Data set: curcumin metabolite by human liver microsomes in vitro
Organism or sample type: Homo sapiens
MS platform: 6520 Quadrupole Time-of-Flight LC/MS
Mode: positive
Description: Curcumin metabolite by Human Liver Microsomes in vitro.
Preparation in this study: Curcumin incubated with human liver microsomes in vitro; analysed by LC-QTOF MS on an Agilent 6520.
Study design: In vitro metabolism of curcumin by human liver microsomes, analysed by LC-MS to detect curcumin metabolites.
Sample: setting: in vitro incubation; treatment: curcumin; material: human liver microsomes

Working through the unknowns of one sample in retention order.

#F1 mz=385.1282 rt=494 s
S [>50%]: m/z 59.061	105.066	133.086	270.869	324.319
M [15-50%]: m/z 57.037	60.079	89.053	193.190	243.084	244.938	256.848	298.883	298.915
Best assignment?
Not annotated.

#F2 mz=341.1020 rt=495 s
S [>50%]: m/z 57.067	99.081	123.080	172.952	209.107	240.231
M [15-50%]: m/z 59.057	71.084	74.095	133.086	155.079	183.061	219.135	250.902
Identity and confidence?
Small ions: 133.086 C6H13O3+, 74.095 C4H12N+. Often a marker: 133.086 (polyethylene glycol unit); isomers are possible.

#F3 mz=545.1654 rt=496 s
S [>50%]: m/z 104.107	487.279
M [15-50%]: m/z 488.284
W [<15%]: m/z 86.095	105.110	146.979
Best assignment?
Best ion formula, uncertain: C27H29O12+. This spectrum alone may not be enough to confirm it. Some main peaks are unassigned, so the spectrum may be mixed.

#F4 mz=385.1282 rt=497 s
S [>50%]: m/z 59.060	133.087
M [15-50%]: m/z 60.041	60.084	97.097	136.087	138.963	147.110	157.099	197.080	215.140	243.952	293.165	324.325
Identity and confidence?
Small ions: 59.060 C2H7N2+.

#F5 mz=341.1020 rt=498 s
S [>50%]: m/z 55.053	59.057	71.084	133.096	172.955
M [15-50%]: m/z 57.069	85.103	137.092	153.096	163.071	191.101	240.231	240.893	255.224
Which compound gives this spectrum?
Small ions: 133.096 C5H13N2O2+, 57.069 C4H9+.

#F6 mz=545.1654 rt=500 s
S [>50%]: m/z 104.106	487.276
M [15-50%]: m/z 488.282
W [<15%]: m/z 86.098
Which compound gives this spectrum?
Best ion formula, uncertain: C27H29O12+. This spectrum alone may not be enough to confirm it. Some main peaks are unassigned, so the spectrum may be mixed.

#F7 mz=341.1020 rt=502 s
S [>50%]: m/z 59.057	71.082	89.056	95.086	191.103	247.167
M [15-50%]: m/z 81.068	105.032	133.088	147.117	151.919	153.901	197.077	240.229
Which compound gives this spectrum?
Small ions: 147.117 C11H15+, 95.086 C7H11+.

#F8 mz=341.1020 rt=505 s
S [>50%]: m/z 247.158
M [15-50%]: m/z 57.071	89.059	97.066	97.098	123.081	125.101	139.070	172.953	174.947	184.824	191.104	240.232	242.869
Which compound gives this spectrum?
Small ions: 123.081 C8H11O+, 89.059 C4H9O2+. Often a marker: 89.059 (polyethylene glycol unit); isomers are possible.

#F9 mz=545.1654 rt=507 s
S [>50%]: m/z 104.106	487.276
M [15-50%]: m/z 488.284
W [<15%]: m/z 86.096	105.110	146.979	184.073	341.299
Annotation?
Small ions: 104.106 C5H14NO+, 86.096 C5H12N+. Often a marker: 104.106 (choline); isomers are possible.

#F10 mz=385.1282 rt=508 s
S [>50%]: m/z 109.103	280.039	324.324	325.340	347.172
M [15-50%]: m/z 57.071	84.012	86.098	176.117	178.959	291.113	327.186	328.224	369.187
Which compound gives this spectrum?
Small ions: 57.071 C4H9+.

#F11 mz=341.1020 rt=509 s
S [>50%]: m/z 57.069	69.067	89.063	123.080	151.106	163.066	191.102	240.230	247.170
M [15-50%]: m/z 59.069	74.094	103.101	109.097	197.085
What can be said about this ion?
Best ion formula, uncertain: C19H17O6+. This spectrum alone may not be enough to confirm it. Some main peaks are unassigned, so the spectrum may be mixed.

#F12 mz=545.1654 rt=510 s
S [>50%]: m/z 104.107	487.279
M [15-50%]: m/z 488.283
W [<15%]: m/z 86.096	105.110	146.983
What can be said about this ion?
Small ions: 104.107 C5H14NO+, 86.096 C5H12N+. Often a marker: 104.107 (choline); isomers are possible.

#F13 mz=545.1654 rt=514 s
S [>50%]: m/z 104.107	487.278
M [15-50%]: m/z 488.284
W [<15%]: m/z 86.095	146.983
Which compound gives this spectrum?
Small ions: 104.107 C5H14NO+, 86.095 C5H12N+. Often a marker: 104.107 (choline); isomers are possible.

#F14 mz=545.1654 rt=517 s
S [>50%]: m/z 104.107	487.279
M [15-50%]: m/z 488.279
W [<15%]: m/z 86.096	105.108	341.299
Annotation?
Small ions: 104.107 C5H14NO+, 86.096 C5H12N+. Often a marker: 104.107 (choline); isomers are possible.

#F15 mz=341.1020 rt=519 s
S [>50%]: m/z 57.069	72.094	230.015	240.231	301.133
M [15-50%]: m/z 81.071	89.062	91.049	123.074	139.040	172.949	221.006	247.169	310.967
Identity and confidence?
Small ions: 57.069 C4H9+.

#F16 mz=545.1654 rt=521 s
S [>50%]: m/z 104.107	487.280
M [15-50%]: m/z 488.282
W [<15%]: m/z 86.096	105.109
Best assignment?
Small ions: 104.107 C5H14NO+, 86.096 C5H12N+. Often a marker: 104.107 (choline); isomers are possible.

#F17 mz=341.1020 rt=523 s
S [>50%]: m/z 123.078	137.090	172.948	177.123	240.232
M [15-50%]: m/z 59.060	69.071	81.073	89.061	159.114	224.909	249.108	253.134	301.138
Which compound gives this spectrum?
Small ions: 69.071 C5H9+, 59.060 C2H7N2+.

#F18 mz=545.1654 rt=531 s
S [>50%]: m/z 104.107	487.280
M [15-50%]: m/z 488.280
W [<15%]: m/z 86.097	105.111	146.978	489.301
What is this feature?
Small ions: 104.107 C5H14NO+, 86.097 C5H12N+. Often a marker: 104.107 (choline); isomers are possible.

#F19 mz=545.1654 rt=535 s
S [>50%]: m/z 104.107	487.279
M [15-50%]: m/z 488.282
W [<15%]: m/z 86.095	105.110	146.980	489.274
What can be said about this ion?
Small ions: 104.107 C5H14NO+, 86.095 C5H12N+. Often a marker: 104.107 (choline); isomers are possible.

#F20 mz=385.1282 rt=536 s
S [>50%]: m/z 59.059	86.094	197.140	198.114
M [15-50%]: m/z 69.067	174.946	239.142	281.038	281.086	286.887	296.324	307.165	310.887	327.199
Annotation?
Unknown.

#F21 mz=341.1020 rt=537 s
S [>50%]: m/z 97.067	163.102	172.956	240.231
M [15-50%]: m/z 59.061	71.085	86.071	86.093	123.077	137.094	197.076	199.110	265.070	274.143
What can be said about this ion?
Small ions: 71.085 C5H11+, 59.061 C2H7N2+.

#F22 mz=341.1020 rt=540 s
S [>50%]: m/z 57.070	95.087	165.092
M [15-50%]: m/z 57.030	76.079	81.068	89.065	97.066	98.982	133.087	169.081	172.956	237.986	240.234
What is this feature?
Small ions: 57.070 C4H9+.

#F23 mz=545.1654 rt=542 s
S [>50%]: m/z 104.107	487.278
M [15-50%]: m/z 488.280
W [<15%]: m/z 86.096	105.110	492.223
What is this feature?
Small ions: 104.107 C5H14NO+, 86.096 C5H12N+. Often a marker: 104.107 (choline); isomers are possible.

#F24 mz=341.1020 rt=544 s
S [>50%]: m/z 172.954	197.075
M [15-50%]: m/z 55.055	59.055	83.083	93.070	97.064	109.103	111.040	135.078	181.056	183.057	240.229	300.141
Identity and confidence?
Small ions: 93.070 C7H9+, 55.055 C4H7+.

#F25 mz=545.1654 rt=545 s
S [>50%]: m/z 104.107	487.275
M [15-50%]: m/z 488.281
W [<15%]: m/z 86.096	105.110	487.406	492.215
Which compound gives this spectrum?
Small ions: 104.107 C5H14NO+, 86.096 C5H12N+. Often a marker: 104.107 (choline); isomers are possible.

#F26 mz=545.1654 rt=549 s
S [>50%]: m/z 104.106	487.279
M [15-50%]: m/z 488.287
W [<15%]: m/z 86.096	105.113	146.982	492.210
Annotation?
Small ions: 104.106 C5H14NO+, 86.096 C5H12N+. Often a marker: 104.106 (choline); isomers are possible.

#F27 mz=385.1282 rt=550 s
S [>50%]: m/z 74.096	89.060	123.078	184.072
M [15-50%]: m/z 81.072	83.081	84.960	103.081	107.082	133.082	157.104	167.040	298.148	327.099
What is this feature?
Small ions: 89.060 C4H9O2+, 74.096 C4H12N+. Often a marker: 89.060 (polyethylene glycol unit); isomers are possible.

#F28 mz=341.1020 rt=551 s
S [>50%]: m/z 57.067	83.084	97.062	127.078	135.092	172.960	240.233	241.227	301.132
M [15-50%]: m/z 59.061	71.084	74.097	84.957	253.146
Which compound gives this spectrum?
Small ions: 83.084 C6H11+, 74.097 C4H12N+, 59.061 C2H7N2+.

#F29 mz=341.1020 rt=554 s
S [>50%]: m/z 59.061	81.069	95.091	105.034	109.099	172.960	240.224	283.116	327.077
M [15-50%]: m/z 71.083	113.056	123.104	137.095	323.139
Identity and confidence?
Best ion formula, uncertain: C19H17O6+. Some main peaks are unassigned, so the spectrum may be mixed.
